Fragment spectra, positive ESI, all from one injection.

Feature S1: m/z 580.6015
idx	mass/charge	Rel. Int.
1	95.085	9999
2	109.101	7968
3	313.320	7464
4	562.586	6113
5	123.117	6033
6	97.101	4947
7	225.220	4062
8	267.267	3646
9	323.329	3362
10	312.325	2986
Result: Small ions: 123.117 C9H15+, 109.101 C8H13+, 97.101 C7H13+, 95.085 C7H11+. Retention time: 3880 s.

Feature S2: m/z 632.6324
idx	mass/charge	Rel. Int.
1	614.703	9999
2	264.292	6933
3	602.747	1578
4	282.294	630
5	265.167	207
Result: Reads as inorganic or metal-containing ion. Retention time: 3951 s.

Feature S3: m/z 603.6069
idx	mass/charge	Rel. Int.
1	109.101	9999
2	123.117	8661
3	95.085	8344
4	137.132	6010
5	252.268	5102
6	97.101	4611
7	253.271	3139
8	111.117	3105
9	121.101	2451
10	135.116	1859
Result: Tentative formulas, best first: C41H79O2+ (88% of fragment height). If C41H79O2+: assigned ions: 137.132 C10H17+, 135.116 C10H15+, 123.117 C9H15+, 121.101 C9H13+, 111.117 C8H15+, 109.101 C8H13+, 97.101 C7H13+, 95.085 C7H11+. Retention time: 3943 s.

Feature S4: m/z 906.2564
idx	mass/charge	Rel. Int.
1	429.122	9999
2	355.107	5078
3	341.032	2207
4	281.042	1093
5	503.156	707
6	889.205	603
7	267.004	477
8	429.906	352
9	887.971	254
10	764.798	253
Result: Reads as siloxane background ion. This scan alone may not settle the call. Retention time: 3982 s.

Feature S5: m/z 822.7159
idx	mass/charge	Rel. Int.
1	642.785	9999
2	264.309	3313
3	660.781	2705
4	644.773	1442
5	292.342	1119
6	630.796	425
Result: The ion is C50H96NO7+. This scan alone may not settle the call. Some main peaks are unassigned, so the spectrum may be mixed. Retention time: 3933 s.

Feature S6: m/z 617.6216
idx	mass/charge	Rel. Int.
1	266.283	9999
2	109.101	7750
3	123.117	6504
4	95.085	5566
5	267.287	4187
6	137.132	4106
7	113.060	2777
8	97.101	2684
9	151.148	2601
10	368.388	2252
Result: Tentative composition C42H81O2+. Another ion of the same compound would help confirm this. Retention time: 3982 s.
Annotated peaks: 95.085 = C7H11+ | 97.101 = C7H13+ | 109.101 = C8H13+ | 113.060 = C6H9O2+ | 123.117 = C9H15+ | 137.132 = C10H17+ | 151.148 = C11H19+

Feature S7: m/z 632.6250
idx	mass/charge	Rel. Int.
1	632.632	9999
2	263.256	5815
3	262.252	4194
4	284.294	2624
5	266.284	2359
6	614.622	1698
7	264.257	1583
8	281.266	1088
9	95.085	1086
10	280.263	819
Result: Small ions: 95.085 C7H11+. Retention time: 3890 s.

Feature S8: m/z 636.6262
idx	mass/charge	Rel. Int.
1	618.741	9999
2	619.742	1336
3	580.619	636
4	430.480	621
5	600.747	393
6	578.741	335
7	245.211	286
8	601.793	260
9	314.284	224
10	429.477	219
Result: The ion is C41H82NO3+. This scan alone may not settle the call. Retention time: 3899 s.

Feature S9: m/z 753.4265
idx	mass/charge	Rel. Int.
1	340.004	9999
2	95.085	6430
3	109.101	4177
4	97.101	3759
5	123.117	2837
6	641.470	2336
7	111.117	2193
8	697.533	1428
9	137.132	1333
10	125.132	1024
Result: Small ions: 137.132 C10H17+, 125.132 C9H17+, 123.117 C9H15+, 111.117 C8H15+, 109.101 C8H13+, 97.101 C7H13+, 95.085 C7H11+. Retention time: 3866 s.

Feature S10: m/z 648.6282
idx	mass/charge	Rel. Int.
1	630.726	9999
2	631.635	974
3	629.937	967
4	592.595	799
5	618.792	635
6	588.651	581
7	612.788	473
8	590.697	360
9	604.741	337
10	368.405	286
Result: Tentative composition C42H82NO3+. Another ion of the same compound would help confirm this. Retention time: 3916 s.

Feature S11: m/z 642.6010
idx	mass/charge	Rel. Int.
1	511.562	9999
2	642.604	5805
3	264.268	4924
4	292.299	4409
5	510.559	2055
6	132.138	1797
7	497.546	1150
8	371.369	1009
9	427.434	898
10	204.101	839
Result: Tentative composition C39H80NO5+. Retention time: 3925 s.
Annotated peaks: 132.138 = C7H18NO+ | 264.268 = C18H34N+ | 292.299 = C20H38N+ | 510.559 = C34H72NO+ | 642.604 = precursor

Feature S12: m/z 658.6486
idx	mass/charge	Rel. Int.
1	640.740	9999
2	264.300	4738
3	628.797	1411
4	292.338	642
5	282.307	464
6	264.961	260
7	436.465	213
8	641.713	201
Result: The ion is C44H84NO2+. This scan alone may not settle the call. Some main peaks are unassigned, so the spectrum may be mixed. Retention time: 3949 s.

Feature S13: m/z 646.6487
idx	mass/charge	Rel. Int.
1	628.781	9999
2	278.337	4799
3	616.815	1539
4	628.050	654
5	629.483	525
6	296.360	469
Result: The ion is C43H84NO2+. This scan alone may not settle the call. Some main peaks are unassigned, so the spectrum may be mixed. Retention time: 3984 s.

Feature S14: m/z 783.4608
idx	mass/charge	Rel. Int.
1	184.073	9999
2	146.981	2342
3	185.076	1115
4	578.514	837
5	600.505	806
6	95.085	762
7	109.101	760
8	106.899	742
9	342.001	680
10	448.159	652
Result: Small ions: 109.101 C8H13+, 95.085 C7H11+. Retention time: 3963 s.

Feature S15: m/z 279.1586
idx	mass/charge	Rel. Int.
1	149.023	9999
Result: Ion C16H23O4+, likely [M+H]+ of C16H22O4; structure open. Likely class: Benzene and substituted derivatives. This scan alone may not settle the call. Retention time: 3987 s.
Chance of each structure for C16H22O4 [M+H]+: Dibutyl phthalate, CCCCOC(=O)c1ccccc1C(=O)OCCCC (30%) | Diisobutyl phthalate, CC(C)COC(=O)c1ccccc1C(=O)OCC(C)C (6%) | MEHP, CCCCC(CC)COC(=O)c1ccccc1C(=O)O (4%) | none of these (60%)
Annotated peaks: 149.023 = C8H5O3+

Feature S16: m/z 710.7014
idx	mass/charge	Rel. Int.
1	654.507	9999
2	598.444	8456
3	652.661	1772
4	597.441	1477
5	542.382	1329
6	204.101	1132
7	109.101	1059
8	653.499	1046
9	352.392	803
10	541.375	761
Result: Small ions: 109.101 C8H13+. Retention time: 3957 s.

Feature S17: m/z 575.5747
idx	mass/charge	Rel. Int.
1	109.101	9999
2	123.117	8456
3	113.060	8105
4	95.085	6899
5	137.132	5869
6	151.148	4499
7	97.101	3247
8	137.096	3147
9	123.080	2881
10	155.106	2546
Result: Tentative composition C39H75O2+. Retention time: 3872 s.
Annotated peaks: 95.085 = C7H11+ | 97.101 = C7H13+ | 109.101 = C8H13+ | 113.060 = C6H9O2+ | 123.080 = C8H11O+ | 123.117 = C9H15+ | 137.096 = C9H13O+ | 137.132 = C10H17+ | 151.148 = C11H19+ | 155.106 = C9H15O2+

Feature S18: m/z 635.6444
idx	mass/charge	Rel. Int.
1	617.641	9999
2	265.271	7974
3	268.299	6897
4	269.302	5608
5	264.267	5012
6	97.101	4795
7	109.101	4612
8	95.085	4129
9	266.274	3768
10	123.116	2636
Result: Small ions: 123.116 C9H15+, 109.101 C8H13+, 97.101 C7H13+, 95.085 C7H11+. Retention time: 3937 s.

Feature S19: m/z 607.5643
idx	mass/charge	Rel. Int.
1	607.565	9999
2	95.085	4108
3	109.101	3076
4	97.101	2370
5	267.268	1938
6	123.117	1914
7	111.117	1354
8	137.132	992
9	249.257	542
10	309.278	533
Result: The ion is C39H75O4+. Likely class: Glycerolipids. Retention time: 3924 s.
Annotated peaks: 95.085 = C7H11+ | 97.101 = C7H13+ | 109.101 = C8H13+ | 111.117 = C8H15+ | 123.117 = C9H15+ | 137.132 = C10H17+ | 249.257 = C18H33+ | 267.268 = C18H35O+ | 309.278 = C20H37O2+ | 607.565 = precursor

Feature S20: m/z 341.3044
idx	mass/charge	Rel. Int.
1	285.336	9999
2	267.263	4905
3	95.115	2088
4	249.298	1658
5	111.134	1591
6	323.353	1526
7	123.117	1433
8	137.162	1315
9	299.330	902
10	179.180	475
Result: Tentative composition C21H41O3+. Retention time: 3935 s.

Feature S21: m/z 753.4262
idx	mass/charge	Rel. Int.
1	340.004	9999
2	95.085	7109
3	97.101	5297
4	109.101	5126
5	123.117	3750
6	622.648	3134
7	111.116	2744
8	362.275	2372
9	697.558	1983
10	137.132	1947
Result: Small ions: 137.132 C10H17+, 123.117 C9H15+, 111.116 C8H15+, 109.101 C8H13+, 97.101 C7H13+, 95.085 C7H11+. Retention time: 3926 s.

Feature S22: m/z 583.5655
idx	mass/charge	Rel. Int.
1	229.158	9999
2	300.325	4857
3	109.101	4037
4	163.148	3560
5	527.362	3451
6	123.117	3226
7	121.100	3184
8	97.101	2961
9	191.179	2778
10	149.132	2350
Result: Small ions: 163.148 C12H19+, 149.132 C11H17+, 123.117 C9H15+, 121.100 C9H13+, 109.101 C8H13+, 97.101 C7H13+. Retention time: 3933 s.

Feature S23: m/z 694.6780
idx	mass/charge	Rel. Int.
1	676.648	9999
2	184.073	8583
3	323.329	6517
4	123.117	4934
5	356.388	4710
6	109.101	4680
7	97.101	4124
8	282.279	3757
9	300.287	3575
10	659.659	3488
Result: Small ions: 123.117 C9H15+, 109.101 C8H13+, 97.101 C7H13+. Retention time: 3914 s.

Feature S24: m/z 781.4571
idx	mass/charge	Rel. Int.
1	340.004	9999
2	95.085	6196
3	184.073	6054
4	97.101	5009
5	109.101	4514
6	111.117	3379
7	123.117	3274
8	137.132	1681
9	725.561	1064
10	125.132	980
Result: Small ions: 137.132 C10H17+, 125.132 C9H17+, 123.117 C9H15+, 111.117 C8H15+, 109.101 C8H13+, 97.101 C7H13+, 95.085 C7H11+. Retention time: 3959 s.

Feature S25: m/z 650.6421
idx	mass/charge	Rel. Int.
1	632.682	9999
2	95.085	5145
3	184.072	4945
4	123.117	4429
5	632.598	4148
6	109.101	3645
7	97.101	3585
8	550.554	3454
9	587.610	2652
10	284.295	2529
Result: Small ions: 123.117 C9H15+, 109.101 C8H13+, 97.101 C7H13+, 95.085 C7H11+. Retention time: 3841 s.

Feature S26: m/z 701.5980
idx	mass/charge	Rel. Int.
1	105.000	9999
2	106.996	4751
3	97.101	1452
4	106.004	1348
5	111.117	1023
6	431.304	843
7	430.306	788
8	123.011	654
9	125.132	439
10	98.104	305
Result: Small ions: 111.117 C8H15+, 97.101 C7H13+. Retention time: 3970 s.

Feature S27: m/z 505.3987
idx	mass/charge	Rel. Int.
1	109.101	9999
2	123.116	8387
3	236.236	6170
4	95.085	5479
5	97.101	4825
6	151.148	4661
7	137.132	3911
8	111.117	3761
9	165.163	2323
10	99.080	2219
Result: Small ions: 165.163 C12H21+, 151.148 C11H19+, 137.132 C10H17+, 123.116 C9H15+, 111.117 C8H15+, 109.101 C8H13+, 97.101 C7H13+, 95.085 C7H11+. Tentative formulas, best first: C30H53N2O4+ (96% of fragment height). Retention time: 3961 s.

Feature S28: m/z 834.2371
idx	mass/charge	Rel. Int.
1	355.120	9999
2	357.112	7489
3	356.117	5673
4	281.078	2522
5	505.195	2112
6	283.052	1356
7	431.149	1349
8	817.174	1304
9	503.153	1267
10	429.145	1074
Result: Reads as siloxane background ion. This scan alone may not settle the call. Retention time: 3906 s.

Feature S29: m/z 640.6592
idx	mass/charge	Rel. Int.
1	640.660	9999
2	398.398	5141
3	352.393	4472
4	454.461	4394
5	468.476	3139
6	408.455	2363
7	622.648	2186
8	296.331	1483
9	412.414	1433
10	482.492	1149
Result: Tentative composition C41H86NO3+. Retention time: 3866 s.
Annotated peaks: 296.331 = C20H42N+ | 352.393 = C24H50N+ | 398.398 = C25H52NO2+ | 408.455 = C28H58N+ | 412.414 = C26H54NO2+ | 454.461 = C29H60NO2+ | 468.476 = C30H62NO2+ | 482.492 = C31H64NO2+ | 622.648 = C41H84NO2+ | 640.660 = precursor

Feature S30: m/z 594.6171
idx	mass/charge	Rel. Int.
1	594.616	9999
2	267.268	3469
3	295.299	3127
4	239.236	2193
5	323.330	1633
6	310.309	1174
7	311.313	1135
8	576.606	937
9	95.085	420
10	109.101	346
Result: Ion C39H80NO2+, likely [M+H]+ of C39H79NO2; structure open. This scan alone may not settle the call. Retention time: 3877 s.
Annotated peaks: 95.085 = C7H11+ | 109.101 = C8H13+ | 239.236 = C16H31O+ | 267.268 = C18H35O+ | 295.299 = C20H39O+ | 310.309 = C20H40NO+ | 323.330 = C22H43O+ | 576.606 = C39H78NO+ | 594.616 = precursor

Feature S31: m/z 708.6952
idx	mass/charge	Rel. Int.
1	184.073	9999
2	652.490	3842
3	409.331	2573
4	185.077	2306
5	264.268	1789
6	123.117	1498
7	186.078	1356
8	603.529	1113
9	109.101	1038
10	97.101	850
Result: Small ions: 123.117 C9H15+, 109.101 C8H13+, 97.101 C7H13+. Retention time: 3947 s.

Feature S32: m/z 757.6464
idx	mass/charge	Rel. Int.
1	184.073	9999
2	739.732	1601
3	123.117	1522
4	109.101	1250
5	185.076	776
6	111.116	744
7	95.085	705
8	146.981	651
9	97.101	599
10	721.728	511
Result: Small ions: 123.117 C9H15+, 111.116 C8H15+, 109.101 C8H13+, 97.101 C7H13+, 95.085 C7H11+. Retention time: 3964 s.

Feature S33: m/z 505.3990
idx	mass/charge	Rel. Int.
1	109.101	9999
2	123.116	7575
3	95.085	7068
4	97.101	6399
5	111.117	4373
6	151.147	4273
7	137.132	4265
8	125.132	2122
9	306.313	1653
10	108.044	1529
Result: Tentative formulas, best first: C30H53N2O4+ (93% of fragment height). The first would be C30H52N2O4 as [M+H]+. If C30H53N2O4+: peaks explained: 306.313 C21H40N+, 151.147 C11H19+, 137.132 C10H17+, 125.132 C9H17+, 123.116 C9H15+, 111.117 C8H15+, 109.101 C8H13+, 108.044 C6H6NO+, 97.101 C7H13+, 95.085 C7H11+. Retention time: 3895 s.

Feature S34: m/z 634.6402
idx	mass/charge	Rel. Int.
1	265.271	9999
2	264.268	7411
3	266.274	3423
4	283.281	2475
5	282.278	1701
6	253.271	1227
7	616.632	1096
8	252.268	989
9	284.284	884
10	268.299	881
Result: Tentative composition C42H82NO2+. What was isolated is the M+2 isotope of that ion. Retention time: 3945 s.

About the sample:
Source: Homo sapiens
Instrument: LTQ Orbitrap Velos
Sample metadata: material: primary lung fibroblasts; method: lipidomics LC-MS/MS, HSST3 column, positive mode; time: 36 h; treatment: icMERS-CoV infection
Project: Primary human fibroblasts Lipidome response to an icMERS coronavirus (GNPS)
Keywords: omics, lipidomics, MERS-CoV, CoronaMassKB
